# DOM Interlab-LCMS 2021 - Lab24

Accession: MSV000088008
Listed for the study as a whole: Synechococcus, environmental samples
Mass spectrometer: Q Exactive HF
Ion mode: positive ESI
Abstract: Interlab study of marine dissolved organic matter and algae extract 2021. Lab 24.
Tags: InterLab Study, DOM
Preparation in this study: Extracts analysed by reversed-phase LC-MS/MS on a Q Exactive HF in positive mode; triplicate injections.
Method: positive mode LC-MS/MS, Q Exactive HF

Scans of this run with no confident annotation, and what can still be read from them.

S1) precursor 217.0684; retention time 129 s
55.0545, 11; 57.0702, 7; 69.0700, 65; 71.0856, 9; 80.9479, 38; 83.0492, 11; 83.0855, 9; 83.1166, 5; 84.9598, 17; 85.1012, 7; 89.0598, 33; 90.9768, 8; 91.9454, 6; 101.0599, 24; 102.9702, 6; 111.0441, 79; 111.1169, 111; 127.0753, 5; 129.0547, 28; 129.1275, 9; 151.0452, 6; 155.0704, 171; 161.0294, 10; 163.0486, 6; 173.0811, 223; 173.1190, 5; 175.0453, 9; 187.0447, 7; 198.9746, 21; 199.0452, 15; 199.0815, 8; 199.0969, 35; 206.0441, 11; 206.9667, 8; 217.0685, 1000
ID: Ion formula probably C7H14NaO6+. This spectrum alone may not be enough to confirm it.

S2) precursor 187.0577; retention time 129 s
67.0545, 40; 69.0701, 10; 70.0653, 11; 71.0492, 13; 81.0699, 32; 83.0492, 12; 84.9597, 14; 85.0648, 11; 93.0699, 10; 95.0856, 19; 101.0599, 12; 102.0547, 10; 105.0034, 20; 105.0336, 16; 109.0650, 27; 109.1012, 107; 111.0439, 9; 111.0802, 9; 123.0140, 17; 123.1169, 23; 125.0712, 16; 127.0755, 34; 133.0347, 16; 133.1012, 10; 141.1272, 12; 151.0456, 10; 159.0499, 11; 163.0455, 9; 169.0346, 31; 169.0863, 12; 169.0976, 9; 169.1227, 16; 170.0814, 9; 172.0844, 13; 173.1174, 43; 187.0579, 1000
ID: Low-mass fragments fit 101.0599 C5H9O2+, 85.0648 C5H9O+, 71.0492 C4H7O+.

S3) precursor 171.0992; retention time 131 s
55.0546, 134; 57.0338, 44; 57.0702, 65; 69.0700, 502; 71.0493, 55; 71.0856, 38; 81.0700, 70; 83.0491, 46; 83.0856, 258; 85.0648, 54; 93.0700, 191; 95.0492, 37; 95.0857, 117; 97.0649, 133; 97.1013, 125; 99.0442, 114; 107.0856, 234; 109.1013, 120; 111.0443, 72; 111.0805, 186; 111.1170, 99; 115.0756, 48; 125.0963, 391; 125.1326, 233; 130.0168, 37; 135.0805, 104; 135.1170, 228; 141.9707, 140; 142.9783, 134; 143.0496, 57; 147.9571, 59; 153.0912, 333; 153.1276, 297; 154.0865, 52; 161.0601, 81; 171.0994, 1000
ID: Low-mass fragments fit 115.0756 C6H11O2+, 111.0443 C6H7O2+, 99.0442 C5H7O2+, 97.0649 C6H9O+, 95.0492 C6H7O+, 71.0856 C5H11+, 57.0702 C4H9+.

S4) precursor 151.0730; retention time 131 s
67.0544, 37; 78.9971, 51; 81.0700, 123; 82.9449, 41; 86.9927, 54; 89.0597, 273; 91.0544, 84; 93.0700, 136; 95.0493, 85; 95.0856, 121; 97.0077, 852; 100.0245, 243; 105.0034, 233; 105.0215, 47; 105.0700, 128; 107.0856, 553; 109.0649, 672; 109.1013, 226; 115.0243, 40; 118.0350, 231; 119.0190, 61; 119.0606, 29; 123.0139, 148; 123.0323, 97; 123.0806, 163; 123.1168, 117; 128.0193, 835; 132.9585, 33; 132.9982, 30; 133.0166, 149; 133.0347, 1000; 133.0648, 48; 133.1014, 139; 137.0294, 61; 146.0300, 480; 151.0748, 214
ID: Low-mass fragments fit 109.0649 C7H9O+, 95.0856 C7H11+, 95.0493 C6H7O+, 89.0597 C4H9O2+, 81.0700 C6H9+. Often a marker: 89.0597 (polyethylene glycol unit); isomers are possible.

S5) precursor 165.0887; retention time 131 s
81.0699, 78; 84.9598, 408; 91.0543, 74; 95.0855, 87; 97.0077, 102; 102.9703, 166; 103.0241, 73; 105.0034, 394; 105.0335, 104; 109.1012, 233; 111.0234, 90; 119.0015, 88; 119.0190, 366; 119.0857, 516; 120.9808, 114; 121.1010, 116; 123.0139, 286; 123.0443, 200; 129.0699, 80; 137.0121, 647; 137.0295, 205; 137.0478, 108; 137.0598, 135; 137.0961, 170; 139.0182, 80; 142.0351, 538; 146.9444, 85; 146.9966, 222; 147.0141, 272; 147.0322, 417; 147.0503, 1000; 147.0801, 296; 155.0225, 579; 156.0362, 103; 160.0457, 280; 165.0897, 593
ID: Low-mass fragments fit 109.1012 C8H13+, 95.0855 C7H11+, 91.0543 C7H7+, 81.0699 C6H9+.

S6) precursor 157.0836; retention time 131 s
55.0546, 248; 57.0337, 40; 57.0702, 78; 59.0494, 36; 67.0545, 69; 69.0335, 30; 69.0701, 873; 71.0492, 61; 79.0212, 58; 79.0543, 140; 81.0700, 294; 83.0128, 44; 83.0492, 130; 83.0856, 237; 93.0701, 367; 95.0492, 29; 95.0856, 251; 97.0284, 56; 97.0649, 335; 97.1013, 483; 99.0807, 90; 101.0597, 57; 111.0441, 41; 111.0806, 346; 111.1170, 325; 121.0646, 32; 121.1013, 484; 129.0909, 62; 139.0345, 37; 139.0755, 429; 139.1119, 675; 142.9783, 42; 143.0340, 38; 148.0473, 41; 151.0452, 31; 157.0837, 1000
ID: Ion C6H14NaO3+, likely [M+Na]+ of C6H14O3; structure open.

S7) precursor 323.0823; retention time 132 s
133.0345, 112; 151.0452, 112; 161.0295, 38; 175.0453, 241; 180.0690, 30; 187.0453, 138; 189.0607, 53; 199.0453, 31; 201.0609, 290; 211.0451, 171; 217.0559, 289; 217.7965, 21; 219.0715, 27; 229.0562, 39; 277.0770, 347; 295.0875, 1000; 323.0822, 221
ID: Neutral losses: CO to 295.0875, CH2O2 to 277.0770.

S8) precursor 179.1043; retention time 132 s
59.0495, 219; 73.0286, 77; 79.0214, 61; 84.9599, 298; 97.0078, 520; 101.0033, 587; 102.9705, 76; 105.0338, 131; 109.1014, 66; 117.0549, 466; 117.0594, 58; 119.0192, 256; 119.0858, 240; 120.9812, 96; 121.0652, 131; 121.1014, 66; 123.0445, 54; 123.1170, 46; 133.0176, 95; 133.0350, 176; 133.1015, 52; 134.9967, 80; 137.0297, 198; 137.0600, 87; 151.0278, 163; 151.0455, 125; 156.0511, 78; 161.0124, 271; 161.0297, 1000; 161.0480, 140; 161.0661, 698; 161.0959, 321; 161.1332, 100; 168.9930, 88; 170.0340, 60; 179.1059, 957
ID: Ion formula C9H16NaO2+; adduct and structure open. This ion alone may not settle the call.

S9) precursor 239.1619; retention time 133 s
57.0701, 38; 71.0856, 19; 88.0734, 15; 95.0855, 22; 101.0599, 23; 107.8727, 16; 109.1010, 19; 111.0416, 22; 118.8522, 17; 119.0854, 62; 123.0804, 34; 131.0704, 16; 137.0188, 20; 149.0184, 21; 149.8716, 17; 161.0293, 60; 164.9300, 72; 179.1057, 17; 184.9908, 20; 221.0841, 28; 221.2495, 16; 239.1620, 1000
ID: Ion formula probably C12H24NaO3+. This ion alone may not settle the call.

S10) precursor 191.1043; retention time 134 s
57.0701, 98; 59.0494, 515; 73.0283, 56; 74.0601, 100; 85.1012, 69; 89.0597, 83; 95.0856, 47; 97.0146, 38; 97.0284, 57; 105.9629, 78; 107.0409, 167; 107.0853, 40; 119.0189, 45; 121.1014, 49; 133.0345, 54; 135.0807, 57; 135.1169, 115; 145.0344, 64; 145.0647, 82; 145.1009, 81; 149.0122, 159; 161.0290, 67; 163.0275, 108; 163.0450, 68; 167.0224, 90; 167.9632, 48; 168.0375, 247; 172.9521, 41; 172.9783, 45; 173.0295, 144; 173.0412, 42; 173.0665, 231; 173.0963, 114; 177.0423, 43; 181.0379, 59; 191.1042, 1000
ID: Ion formula C10H16NaO2+; adduct and structure open. This scan alone may not settle the call.

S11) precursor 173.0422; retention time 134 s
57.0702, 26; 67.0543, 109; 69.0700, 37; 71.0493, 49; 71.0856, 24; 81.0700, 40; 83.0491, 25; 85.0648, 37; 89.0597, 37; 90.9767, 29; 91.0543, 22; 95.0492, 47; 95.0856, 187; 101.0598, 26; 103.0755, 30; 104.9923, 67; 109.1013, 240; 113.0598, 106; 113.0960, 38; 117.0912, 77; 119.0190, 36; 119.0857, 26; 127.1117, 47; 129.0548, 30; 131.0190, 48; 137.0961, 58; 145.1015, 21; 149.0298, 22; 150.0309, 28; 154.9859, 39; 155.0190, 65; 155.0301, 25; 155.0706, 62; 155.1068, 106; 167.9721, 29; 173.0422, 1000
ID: Low-mass fragments fit 101.0598 C5H9O2+, 89.0597 C4H9O2+, 71.0493 C4H7O+. Often a marker: 89.0597 (polyethylene glycol unit); isomers are possible.

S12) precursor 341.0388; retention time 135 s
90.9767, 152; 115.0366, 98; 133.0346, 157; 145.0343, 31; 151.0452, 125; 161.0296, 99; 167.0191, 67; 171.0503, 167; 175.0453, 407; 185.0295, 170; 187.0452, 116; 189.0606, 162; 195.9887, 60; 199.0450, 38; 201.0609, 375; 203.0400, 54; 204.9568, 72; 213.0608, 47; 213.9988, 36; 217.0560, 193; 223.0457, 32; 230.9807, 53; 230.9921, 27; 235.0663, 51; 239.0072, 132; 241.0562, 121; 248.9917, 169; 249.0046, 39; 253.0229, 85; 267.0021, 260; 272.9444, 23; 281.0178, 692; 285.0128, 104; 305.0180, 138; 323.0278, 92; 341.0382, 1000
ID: Neutral losses: H2O to 323.0278, 2 H2O to 305.0180, C2H4O2 to 281.0178.

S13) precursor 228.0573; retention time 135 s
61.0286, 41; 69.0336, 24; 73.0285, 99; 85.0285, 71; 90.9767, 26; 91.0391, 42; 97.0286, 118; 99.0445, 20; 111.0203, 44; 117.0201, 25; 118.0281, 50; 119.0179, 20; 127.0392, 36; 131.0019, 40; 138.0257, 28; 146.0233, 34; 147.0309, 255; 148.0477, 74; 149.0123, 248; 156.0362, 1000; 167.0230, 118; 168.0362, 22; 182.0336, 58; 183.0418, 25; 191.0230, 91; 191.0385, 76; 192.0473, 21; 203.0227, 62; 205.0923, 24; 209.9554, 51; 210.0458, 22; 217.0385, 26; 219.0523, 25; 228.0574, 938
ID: Low-mass fragments fit 73.0285 C3H5O2+.

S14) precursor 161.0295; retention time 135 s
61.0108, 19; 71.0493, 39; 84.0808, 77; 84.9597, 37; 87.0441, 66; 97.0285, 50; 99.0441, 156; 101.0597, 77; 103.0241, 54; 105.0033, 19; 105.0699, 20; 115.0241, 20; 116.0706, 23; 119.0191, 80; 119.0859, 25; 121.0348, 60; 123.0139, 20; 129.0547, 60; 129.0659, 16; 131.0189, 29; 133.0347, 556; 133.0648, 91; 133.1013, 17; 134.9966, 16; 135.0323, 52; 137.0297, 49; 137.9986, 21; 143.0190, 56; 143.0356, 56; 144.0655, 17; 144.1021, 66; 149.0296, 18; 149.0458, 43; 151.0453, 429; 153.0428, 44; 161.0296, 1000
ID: Neutral losses: H2O to 143.0190, CO to 133.0347, C2H2O to 119.0191.

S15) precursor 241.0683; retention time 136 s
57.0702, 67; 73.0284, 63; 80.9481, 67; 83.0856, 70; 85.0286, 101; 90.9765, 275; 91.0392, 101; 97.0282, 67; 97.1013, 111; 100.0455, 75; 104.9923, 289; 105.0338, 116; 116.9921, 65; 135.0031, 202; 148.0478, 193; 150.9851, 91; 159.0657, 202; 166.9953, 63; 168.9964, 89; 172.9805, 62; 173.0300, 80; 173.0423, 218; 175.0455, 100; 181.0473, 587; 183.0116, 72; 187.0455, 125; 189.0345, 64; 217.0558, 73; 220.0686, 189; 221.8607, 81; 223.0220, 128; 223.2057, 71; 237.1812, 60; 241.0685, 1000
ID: Ion formula probably C9H14NaO6+. This scan alone may not settle the call.

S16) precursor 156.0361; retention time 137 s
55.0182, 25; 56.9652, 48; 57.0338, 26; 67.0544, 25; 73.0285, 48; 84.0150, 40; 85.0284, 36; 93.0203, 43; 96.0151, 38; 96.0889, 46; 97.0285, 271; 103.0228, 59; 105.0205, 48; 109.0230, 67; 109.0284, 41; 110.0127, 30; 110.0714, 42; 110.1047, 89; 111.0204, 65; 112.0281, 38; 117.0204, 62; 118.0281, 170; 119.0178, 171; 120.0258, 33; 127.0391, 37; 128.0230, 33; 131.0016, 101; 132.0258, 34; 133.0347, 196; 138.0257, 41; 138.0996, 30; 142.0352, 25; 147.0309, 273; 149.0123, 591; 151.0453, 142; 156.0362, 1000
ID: No annotation.
